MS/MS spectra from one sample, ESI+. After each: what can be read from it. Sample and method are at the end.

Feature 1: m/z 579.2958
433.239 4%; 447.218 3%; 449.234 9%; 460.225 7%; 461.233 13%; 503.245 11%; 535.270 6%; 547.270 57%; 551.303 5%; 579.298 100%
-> C35H39N4O4+; most likely C35H38N4O4 as [M+H]+. No structure assigned. Likely class: Tetrapyrroles and derivatives. Retention 15.1 min.
Peaks:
  m/z 579.298 precursor
  m/z 551.303 C34H39N4O3+ (CO lost)
  m/z 547.270 C34H35N4O3+ (CH4O lost)
  m/z 535.270 C33H35N4O3+ (C2H4O lost)
  m/z 503.245 C32H31N4O2+ (C3H8O2 lost)
  m/z 461.233 C30H29N4O+ (C5H10O3 lost)
  m/z 460.225 C27H30N3O4+ (C8H9N lost)
  m/z 449.234 C29H29N4O+ (C6H10O3 lost)
  m/z 447.218 C29H27N4O+ (C6H12O3 lost)
  m/z 433.239 C29H29N4+ (C6H10O4 lost)
Structure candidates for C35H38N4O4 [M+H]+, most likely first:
  C=Cc1c2[nH]c(c1C)C=C1NC(=C3c4[nH]c(c(C)c4C(=O)C3C(=O)OC)C=c3[nH]c(c(C)c3CC)=C2)C(CCC=O)C1C 0.26
  C=Cc1c2[nH]c(c1C)C=C1NC(=C3c4[nH]c(c(C)c4C(=O)C3C(=O)OC)C=c3[nH]c(c(C=O)c3CC)=C2)C(CCC)C1C 0.07
  C=C1C(=O)c2c(C)c3cc4nc(cc5nc(cc6[nH]c(c1c2[nH]3)C(CCC(=O)OC)C6C)C(C)=C5COC)C(C)=C4CC 0.06
  none of these 0.61

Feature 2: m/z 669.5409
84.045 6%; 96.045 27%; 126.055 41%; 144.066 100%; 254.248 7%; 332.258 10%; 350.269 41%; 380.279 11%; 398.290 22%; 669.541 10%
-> Ion formula probably C38H73N2O7+. Retention 15.6 min.
Peaks:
  m/z 669.541 precursor
  m/z 398.290 C22H40NO5+
  m/z 380.279 C22H38NO4+
  m/z 350.269 C21H36NO3+
  m/z 332.258 C21H34NO2+
  m/z 254.248 C16H32NO+
  m/z 144.066 C6H10NO3+
  m/z 126.055 C6H8NO2+
  m/z 96.045 C5H6NO+
  m/z 84.045 C4H6NO+

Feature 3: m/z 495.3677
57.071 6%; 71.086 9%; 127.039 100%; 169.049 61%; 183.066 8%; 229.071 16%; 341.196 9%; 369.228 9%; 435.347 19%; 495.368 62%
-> C29H51O6+; most likely C29H50O6 as [M+H]+. No structure assigned. Retention 15.4 min.
Peaks:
  m/z 495.368 precursor
  m/z 435.347 C27H47O4+ (C2H4O2 lost)
  m/z 369.228 C20H33O6+ (C9H18 lost)
  m/z 341.196 C18H29O6+ (C11H22 lost)
  m/z 229.071 C10H13O6+
  m/z 183.066 C9H11O4+
  m/z 169.049 C8H9O4+
  m/z 127.039 C6H7O3+
  m/z 71.086 C5H11+
  m/z 57.071 C4H9+

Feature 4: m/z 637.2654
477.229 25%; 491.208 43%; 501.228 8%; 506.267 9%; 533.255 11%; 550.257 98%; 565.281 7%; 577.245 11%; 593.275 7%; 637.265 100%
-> Ranked ion formulas (unconfirmed): C35H41O11+ (94% of fragment height); C36H37N4O7+ (94% of fragment height). If right, neutral C35H40O11, [M+H]+. Under C35H41O11+: main product ions: 593.275 C34H41O9+, 577.245 C33H37O9+, 565.281 C33H41O8+, 533.255 C32H37O7+, 501.228 C31H33O6+, 491.208 C29H31O7+, 477.229 C29H33O6+. Neutral losses: C2H4O2 to 577.245, C6H10O4 to 491.208. Retention 13.9 min.

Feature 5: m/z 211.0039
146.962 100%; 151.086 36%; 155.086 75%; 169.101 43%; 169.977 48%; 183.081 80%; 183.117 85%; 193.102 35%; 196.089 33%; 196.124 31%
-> Not annotated. Retention 16.1 min.

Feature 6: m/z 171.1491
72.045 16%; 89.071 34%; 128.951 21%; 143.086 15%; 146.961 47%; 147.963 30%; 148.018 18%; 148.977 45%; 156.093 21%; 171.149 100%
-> Ion formula probably C9H19N2O+. Retention 16.5 min.

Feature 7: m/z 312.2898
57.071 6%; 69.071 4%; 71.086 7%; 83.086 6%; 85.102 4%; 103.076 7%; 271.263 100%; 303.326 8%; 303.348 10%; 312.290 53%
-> Ion formula probably C19H38NO2+. Retention 15.3 min.
Peaks:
  m/z 312.290 precursor
  m/z 271.263 C17H35O2+ (C2H3N lost)
  m/z 103.076 C5H11O2+
  m/z 83.086 C6H11+
  m/z 71.086 C5H11+
  m/z 69.071 C5H9+
  m/z 57.071 C4H9+

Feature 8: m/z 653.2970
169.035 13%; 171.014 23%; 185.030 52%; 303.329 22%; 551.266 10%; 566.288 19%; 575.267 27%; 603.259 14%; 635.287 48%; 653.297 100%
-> Ion formula probably C37H41N4O7+. Retention 14.5 min.

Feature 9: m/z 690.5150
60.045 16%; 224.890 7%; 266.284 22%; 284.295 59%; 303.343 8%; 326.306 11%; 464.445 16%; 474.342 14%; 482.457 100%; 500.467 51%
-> Probably HexCer 31:1;O4, C37H71NO10, as [M+H]+. Retention 14.4 min.
Peaks:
  m/z 500.467 C30H62NO4+ (C7H10O6 lost)
  m/z 482.457 C30H60NO3+
  m/z 474.342 C25H48NO7+
  m/z 326.306 C20H40NO2+
  m/z 284.295 C18H38NO+
  m/z 266.284 C18H36N+
  m/z 60.045 C2H6NO+

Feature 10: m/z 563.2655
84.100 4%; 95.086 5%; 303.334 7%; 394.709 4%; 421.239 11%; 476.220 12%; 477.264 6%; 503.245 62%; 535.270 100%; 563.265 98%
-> Ion formula probably C34H35N4O4+. Likely class: Tetrapyrroles and derivatives. Retention 15.0 min.
Peaks:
  m/z 563.265 precursor
  m/z 535.270 C33H35N4O3+ (CO lost)
  m/z 503.245 C32H31N4O2+ (C2H4O2 lost)
  m/z 477.264 C31H33N4O+ (C3H2O3 lost)
  m/z 476.220 C30H28N4O2+•
  m/z 95.086 C7H11+
Structure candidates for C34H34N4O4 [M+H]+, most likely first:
  C=CC1=C(C)c2cc3[nH]c(cc4nc(cc5[nH]c(cc1n2)c(C)c5CCC(=O)O)C(CCOC=O)=C4C)c(C)c3C=C 0.20
  none of these 0.80

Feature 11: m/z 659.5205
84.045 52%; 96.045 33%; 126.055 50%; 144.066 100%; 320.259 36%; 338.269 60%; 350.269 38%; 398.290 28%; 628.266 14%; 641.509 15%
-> C36H71N2O8+; most likely C36H70N2O8 as [M+H]+. No structure assigned. Retention 14.5 min.
Peaks:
  m/z 641.509 C36H69N2O7+ (H2O lost)
  m/z 398.290 C22H40NO5+
  m/z 350.269 C21H36NO3+
  m/z 338.269 C20H36NO3+
  m/z 320.259 C20H34NO2+
  m/z 144.066 C6H10NO3+
  m/z 126.055 C6H8NO2+
  m/z 96.045 C5H6NO+
  m/z 84.045 C4H6NO+

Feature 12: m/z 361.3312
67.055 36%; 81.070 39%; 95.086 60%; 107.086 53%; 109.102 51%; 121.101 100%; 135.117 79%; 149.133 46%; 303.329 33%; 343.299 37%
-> Ranked ion formulas (unconfirmed): C21H45O4+ (74% of fragment height). Small ions: 149.133 C11H17+, 135.117 C10H15+, 121.101 C9H13+, 109.102 C8H13+, 107.086 C8H11+, 95.086 C7H11+, 81.070 C6H9+, 67.055 C5H7+. Retention 14.1 min.

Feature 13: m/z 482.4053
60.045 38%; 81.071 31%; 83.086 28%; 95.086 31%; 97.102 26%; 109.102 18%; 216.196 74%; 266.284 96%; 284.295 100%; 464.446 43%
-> Small ions: 109.102 C8H13+, 97.102 C7H13+, 95.086 C7H11+, 83.086 C6H11+, 81.071 C6H9+, 60.045 C2H6NO+. Retention 14.8 min.

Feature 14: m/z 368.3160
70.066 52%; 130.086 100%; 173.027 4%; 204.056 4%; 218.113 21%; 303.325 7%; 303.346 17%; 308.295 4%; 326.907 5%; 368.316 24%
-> Ranked ion formulas (unconfirmed): C22H42NO3+ (47% of fragment height). If right, neutral C22H41NO3, [M+H]+. Under C22H42NO3+: fragments: 308.295 C20H38NO+, 130.086 C6H12NO2+, 70.066 C4H8N+. Retention 14.2 min.

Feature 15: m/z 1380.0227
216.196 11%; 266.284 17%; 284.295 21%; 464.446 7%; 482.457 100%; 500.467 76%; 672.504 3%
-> Probably HexCer 31:1;O4, C37H71NO10, as [2M+H]+. This ion alone may not settle the call. Retention 15.1 min.
Peaks:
  m/z 500.467 C30H62NO4+
  m/z 482.457 C30H60NO3+
  m/z 464.446 C30H58NO2+
  m/z 284.295 C18H38NO+
  m/z 266.284 C18H36N+
  m/z 216.196 C12H26NO2+

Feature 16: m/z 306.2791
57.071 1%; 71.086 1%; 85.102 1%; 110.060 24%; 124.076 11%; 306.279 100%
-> [M+H]+ of C20H35NO; a weak lead is 4-(tetradecylamino)phenol, CCCCCCCCCCCCCCNc1ccc(O)cc1 or something close to it. Likely class: Organonitrogen compounds. Retention 13.9 min.
Peaks:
  m/z 306.279 precursor
  m/z 124.076 C7H10NO+ (C13H26 lost)
  m/z 110.060 C6H8NO+ (C14H28 lost)
  m/z 71.086 C5H11+
  m/z 57.071 C4H9+
Structure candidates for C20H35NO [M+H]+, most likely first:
  4-(tetradecylamino)phenol, CCCCCCCCCCCCCCNc1ccc(O)cc1 0.62
  CCCCCCCCCCCCCNc1ccc(OC)cc1 0.09
  4-(12-methyltridecylamino)phenol, CC(C)CCCCCCCCCCCNc1ccc(O)cc1 0.08
  none of these 0.21

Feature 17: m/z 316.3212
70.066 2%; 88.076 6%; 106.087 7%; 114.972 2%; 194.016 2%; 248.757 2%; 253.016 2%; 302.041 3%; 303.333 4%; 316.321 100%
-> Ion formula probably C19H42NO2+. Retention 16.1 min.
Peaks:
  m/z 316.321 precursor
  m/z 106.087 C4H12NO2+
  m/z 88.076 C4H10NO+
  m/z 70.066 C4H8N+
Structure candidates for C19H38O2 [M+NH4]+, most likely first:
  FA 19:0, CCCCCCCCCCCCCCCCCCC(=O)O 0.29
  Methyl stearate, CCCCCCCCCCCCCCCCCC(=O)OC 0.07
  none of these 0.64

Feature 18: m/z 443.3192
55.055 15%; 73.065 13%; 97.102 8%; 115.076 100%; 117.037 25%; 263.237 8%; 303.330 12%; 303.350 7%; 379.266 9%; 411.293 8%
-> Ion formula probably C25H47O4S+. Retention 14.6 min.
Peaks:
  m/z 411.293 C24H43O3S+ (CH4O lost)
  m/z 379.266 C23H39O2S+ (C2H8O2 lost)
  m/z 263.237 C18H31O+ (C7H16O3S lost)
  m/z 117.037 C5H9OS+
  m/z 115.076 C6H11O2+
  m/z 97.102 C7H13+
  m/z 73.065 C4H9O+
  m/z 55.055 C4H7+

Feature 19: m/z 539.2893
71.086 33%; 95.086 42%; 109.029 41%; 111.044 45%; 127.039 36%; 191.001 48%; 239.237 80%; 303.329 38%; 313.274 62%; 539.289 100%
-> Ion formula probably C25H47O10S+. Retention 16.1 min.
Peaks:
  m/z 539.289 precursor
  m/z 313.274 C19H37O3+
  m/z 239.237 C16H31O+
  m/z 191.001 C6H7O5S+
  m/z 127.039 C6H7O3+
  m/z 111.044 C6H7O2+
  m/z 109.029 C6H5O2+
  m/z 95.086 C7H11+
  m/z 71.086 C5H11+

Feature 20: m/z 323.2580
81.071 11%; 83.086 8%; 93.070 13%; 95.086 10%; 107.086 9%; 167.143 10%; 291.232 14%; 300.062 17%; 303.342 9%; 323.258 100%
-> The ion is C20H35O3+. Retention 14.1 min.
Peaks:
  m/z 323.258 precursor
  m/z 291.232 C19H31O2+ (CH4O lost)
  m/z 167.143 C11H19O+ (C9H16O2 lost)
  m/z 107.086 C8H11+
  m/z 95.086 C7H11+
  m/z 93.070 C7H9+
  m/z 83.086 C6H11+
  m/z 81.071 C6H9+

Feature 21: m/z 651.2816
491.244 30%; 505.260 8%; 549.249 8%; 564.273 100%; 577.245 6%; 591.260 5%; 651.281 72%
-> Ranked ion formulas (unconfirmed): C36H43O11+ (93% of fragment height). Retention 14.3 min.

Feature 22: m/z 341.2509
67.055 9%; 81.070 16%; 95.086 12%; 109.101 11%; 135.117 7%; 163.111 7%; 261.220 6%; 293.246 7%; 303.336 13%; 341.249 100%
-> Small ions: 135.117 C10H15+, 109.101 C8H13+, 95.086 C7H11+, 81.070 C6H9+, 67.055 C5H7+. Retention 14.1 min.

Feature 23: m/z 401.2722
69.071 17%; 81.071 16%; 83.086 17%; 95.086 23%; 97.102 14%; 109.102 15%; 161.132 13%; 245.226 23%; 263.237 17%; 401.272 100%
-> Ranked ion formulas (unconfirmed): C22H41O4S+ (95% of fragment height). Small ions: 161.132 C12H17+, 109.102 C8H13+, 97.102 C7H13+, 95.086 C7H11+, 83.086 C6H11+, 81.071 C6H9+, 69.071 C5H9+. Retention 13.9 min.

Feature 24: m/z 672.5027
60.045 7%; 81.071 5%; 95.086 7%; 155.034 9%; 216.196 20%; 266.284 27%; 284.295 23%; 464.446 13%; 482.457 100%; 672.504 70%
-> Ion formula probably C37H70NO9+. This ion alone may not settle the call. Retention 15.0 min.
Peaks:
  m/z 672.504 precursor
  m/z 482.457 C30H60NO3+ (C7H10O6 lost)
  m/z 464.446 C30H58NO2+
  m/z 284.295 C18H38NO+
  m/z 266.284 C18H36N+
  m/z 216.196 C12H26NO2+
  m/z 155.034 C7H7O4+
  m/z 95.086 C7H11+
  m/z 81.071 C6H9+
  m/z 60.045 C2H6NO+

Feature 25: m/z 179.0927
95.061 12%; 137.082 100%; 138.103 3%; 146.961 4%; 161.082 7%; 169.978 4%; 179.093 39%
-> C8H11N4O+; most likely C8H10N4O as [M+H]+. No structure assigned. Retention 14.3 min.
Peaks:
  m/z 179.093 precursor
  m/z 161.082 C8H9N4+ (H2O lost)
  m/z 137.082 C6H9N4+ (C2H2O lost)
  m/z 95.061 C5H7N2+ (C3H4N2O lost)

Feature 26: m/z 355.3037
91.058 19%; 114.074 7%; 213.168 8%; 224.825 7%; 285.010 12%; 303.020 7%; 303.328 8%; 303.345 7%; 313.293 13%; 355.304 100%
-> Ion formula probably C21H40NO3+. The selected precursor is its M+1 isotope peak. Retention 15.3 min.

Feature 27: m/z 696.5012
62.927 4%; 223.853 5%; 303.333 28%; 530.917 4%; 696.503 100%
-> The ion is C37H71NNaO9+. This ion alone may not settle the call. Retention 15.5 min.

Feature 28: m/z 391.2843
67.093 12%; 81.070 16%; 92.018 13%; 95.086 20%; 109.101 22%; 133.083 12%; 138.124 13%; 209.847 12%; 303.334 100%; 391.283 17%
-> Ion formula probably C24H39O4+. Retention 14.9 min.

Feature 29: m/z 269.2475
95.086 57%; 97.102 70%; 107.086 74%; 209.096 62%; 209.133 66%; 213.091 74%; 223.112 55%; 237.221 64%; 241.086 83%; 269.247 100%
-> C17H33O2+; most likely C17H32O2 as [M+H]+. No structure assigned. Retention 14.3 min.

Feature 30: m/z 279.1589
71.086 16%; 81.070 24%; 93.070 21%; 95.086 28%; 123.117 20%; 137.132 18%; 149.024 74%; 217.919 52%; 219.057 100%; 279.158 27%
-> C16H23O4+; most likely C16H22O4 as [M+H]+. No structure assigned. Likely class: Benzene and substituted derivatives. Retention 14.7 min.
Peaks:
  m/z 279.158 precursor
  m/z 149.024 C8H5O3+ (C8H18O lost)
  m/z 137.132 C10H17+ (C6H6O4 lost)
  m/z 123.117 C9H15+ (C7H8O4 lost)
  m/z 95.086 C7H11+ (C9H12O4 lost)
  m/z 93.070 C7H9+ (C9H14O4 lost)
  m/z 81.070 C6H9+ (C10H14O4 lost)
  m/z 71.086 C5H11+
Structure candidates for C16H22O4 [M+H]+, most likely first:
  Octyl hydrogen phthalate, CCCCCCCCOC(=O)c1ccccc1C(=O)O 0.13
  2-Methyl butyl propyl phthalate, CCCOC(=O)c1ccccc1C(=O)OCC(C)CC 0.05
  Diisobutyl phthalate, CC(C)COC(=O)c1ccccc1C(=O)OCC(C)C 0.03
  none of these 0.79

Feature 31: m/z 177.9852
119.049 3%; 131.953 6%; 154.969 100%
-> Likely inorganic or metal-containing ion. Retention 16.5 min.

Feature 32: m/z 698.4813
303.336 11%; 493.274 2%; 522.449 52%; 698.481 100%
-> C36H69NNaO10+; most likely C36H69NO10 as [M+Na]+. No structure assigned. This ion alone may not settle the call. Retention 14.9 min.
Peaks:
  m/z 698.481 precursor
  m/z 522.449 C30H61NNaO4+ (C6H8O6 lost)

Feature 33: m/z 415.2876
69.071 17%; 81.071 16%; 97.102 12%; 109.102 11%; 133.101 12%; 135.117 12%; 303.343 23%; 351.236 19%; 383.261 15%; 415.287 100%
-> Small ions: 135.117 C10H15+, 133.101 C10H13+, 109.102 C8H13+, 97.102 C7H13+, 81.071 C6H9+, 69.071 C5H9+. Retention 14.1 min.

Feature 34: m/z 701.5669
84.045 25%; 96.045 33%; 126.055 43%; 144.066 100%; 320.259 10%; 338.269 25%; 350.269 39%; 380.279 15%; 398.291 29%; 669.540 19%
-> Ranked ion formulas (unconfirmed): C39H77N2O8+ (80% of fragment height). Under C39H77N2O8+: fragments: 669.540 C38H73N2O7+, 398.291 C22H40NO5+, 380.279 C22H38NO4+, 350.269 C21H36NO3+, 338.269 C20H36NO3+, 320.259 C20H34NO2+, 144.066 C6H10NO3+, 126.055 C6H8NO2+, 96.045 C5H6NO+, 84.045 C4H6NO+. Neutral losses: CH4O to 669.540. Retention 15.6 min.

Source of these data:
Listed for the study as a whole: Synechococcus, environmental samples
Acquired on: Orbitrap QExactive HF
Preparation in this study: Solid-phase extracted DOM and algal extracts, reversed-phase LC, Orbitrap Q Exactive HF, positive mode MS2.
Run details: material: mixture of algal extract and marine DOM
Study: DOM Interlab-LCMS 2021 - lab15
